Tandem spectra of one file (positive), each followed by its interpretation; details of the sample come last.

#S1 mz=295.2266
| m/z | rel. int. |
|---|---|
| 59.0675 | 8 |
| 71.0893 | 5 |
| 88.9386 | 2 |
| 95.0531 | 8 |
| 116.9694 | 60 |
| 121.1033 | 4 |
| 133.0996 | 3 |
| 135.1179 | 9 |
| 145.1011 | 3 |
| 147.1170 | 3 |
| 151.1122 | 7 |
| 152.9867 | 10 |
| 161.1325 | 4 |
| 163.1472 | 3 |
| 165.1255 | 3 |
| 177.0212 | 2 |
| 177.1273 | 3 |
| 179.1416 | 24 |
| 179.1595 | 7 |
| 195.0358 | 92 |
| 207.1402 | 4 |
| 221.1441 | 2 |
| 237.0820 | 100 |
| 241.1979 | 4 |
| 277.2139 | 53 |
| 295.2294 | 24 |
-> Best ion formula, uncertain: C18H31O3+. Another ion of the same compound would help confirm this. Much of the strong signal is not assigned to this ion. tR 9.4 min.

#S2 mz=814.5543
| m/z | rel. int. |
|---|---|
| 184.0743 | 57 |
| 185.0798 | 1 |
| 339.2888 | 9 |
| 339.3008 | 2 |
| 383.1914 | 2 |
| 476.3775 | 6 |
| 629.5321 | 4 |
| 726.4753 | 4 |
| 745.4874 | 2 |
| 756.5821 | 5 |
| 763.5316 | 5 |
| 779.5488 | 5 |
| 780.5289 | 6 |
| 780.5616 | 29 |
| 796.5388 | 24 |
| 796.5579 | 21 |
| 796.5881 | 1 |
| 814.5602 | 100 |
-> Best ion formula, uncertain: C44H81NO10P+. tR 9.1 min.

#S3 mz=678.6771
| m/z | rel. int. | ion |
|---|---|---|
| 135.1146 | 2 |  |
| 252.2601 | 6 |  |
| 264.2690 | 14 | C18H34N+ |
| 265.2670 | 4 |  |
| 278.2863 | 7 |  |
| 312.3312 | 12 |  |
| 396.4176 | 4 |  |
| 642.6537 | 6 | C44H84NO+ |
| 660.6642 | 100 | C44H86NO2+ |
| 678.6741 | 64 | C44H88NO3+ (precursor) |
-> Best ion formula, uncertain: C44H88NO3+. This scan alone may not settle the call. tR 9.1 min.

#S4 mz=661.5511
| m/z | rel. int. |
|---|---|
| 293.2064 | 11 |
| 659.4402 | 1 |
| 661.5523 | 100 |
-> Best ion formula, uncertain: C43H74NaO3+. Another ion of the same compound would help confirm this. tR 9.5 min.

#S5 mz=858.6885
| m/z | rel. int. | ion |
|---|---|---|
| 116.9693 | 7 |  |
| 134.9759 | 3 |  |
| 184.0737 | 40 | C5H15NO4P+ |
| 195.0358 | 100 |  |
| 195.0590 | 2 |  |
| 646.6541 | 6 |  |
| 664.6516 | 2 |  |
| 740.4851 | 3 |  |
| 741.5910 | 3 |  |
| 763.4789 | 2 |  |
| 793.5604 | 7 |  |
| 840.5841 | 2 |  |
| 853.7151 | 2 |  |
-> Ion C49H97NO8P+, likely [M+H]+ of C49H96NO8P; structure open. This scan alone may not settle the call. tR 9.1 min.

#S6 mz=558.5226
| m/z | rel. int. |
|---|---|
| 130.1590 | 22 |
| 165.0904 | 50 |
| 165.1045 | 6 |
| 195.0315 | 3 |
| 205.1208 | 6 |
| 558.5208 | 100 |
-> Tentative formulas, best first: C37H68NO2+ (73% of fragment height). Top candidate: [M+H]+ of C37H67NO2. If C37H68NO2+: peaks explained: 165.0904 C10H13O2+, 130.1590 C8H20N+. tR 9.0 min.

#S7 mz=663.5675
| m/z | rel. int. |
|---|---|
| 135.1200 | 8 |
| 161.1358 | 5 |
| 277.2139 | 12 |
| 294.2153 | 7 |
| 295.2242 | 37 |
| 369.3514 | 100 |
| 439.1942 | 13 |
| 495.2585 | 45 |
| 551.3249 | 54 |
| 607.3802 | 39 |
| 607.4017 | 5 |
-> Best ion formula, uncertain: C45H75O3+. Another ion of the same compound would help confirm this. tR 9.4 min.

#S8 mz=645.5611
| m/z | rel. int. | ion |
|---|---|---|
| 147.1191 | 12 |  |
| 149.1363 | 6 |  |
| 161.1327 | 9 | C12H17+ |
| 175.1475 | 6 | C13H19+ |
| 177.1645 | 14 | C13H21+ |
| 201.1634 | 3 |  |
| 215.1781 | 3 |  |
| 277.2112 | 8 |  |
| 277.2212 | 24 |  |
| 367.3340 | 43 |  |
| 369.3509 | 100 | C27H45+ |
| 393.1378 | 9 |  |
| 535.4584 | 16 |  |
| 645.5577 | 86 | C45H73O2+ (precursor) |
-> Tentatively the lipid CE 18:4 (C45H72O2, [M+H]+). This scan alone may not settle the call. tR 9.1 min.

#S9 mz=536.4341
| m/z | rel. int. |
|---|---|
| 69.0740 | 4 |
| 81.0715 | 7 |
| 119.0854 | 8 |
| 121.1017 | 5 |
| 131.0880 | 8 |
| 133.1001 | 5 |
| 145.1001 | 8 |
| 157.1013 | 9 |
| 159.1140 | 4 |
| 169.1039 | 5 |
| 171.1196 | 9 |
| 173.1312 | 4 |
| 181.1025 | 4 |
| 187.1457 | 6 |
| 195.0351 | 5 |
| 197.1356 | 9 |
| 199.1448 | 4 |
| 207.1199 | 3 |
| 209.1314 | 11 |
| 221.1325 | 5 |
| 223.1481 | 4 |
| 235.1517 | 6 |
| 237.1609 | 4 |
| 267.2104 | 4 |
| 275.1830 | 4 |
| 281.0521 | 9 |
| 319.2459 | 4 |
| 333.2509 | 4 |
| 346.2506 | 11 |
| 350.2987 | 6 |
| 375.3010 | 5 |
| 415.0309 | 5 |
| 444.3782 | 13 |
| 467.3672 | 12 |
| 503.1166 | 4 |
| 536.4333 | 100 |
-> Low-mass fragments fit 157.1013 C12H13+, 121.1017 C9H13+, 119.0854 C9H11+. tR 9.4 min.

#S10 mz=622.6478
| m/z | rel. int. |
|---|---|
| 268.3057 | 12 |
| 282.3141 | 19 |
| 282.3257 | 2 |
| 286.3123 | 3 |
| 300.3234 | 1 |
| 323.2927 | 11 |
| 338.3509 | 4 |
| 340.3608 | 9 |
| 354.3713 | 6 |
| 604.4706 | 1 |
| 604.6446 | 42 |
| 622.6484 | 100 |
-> Composition C41H84NO2+; not identified further. This scan alone may not settle the call. tR 9.1 min.

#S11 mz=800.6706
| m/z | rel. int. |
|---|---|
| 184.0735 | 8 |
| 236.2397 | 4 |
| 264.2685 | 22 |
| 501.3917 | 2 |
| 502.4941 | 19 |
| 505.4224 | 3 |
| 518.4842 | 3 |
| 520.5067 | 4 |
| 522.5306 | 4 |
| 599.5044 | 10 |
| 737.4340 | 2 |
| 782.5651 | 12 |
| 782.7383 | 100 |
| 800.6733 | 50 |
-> Best ion formula, uncertain: C50H90NO6+. This scan alone may not settle the call. tR 9.4 min.

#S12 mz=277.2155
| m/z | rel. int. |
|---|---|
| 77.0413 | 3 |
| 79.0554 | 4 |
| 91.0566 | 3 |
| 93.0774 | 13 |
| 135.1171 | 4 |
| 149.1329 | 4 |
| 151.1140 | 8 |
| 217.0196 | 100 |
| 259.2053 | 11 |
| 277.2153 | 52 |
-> Best ion formula, uncertain: C18H29O2+. Much of the strong signal is not assigned to this ion. tR 9.4 min.

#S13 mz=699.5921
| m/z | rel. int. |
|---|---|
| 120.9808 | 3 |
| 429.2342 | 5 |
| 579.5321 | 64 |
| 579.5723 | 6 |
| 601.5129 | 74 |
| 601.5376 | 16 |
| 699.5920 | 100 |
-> Reads as inorganic or metal-containing ion. tR 9.1 min.

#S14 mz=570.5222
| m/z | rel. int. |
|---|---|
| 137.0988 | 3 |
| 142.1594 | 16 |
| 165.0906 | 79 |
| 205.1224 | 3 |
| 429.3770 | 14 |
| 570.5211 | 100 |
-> Tentative formulas, best first: C38H68NO2+ (60% of fragment height). Top candidate: [M+H]+ of C38H67NO2. If C38H68NO2+: assigned ions: 165.0906 C10H13O2+, 142.1594 C9H20N+. tR 9.2 min.

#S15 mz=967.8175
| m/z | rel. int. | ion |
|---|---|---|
| 184.0738 | 20 | C5H15NO4P+ |
| 685.5489 | 1 |  |
| 685.5688 | 3 | C39H78N2O5P+ |
| 882.7511 | 1 | C56H101NO4P+ |
| 893.7083 | 1 |  |
| 893.7329 | 3 | C54H102O7P+ |
| 949.8008 | 1 |  |
| 964.7049 | 2 |  |
| 964.7345 | 1 |  |
| 967.8198 | 100 | C57H112N2O7P+ (precursor) |
-> Ion C57H112N2O7P+, likely [M+H]+ of C57H111N2O7P; structure open. tR 9.1 min.

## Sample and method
Species: Homo sapiens
Study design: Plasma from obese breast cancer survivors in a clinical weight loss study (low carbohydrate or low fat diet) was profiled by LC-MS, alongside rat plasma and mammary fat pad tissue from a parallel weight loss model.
Sample metadata: material: plasma; method: QTOF positive mode
Study: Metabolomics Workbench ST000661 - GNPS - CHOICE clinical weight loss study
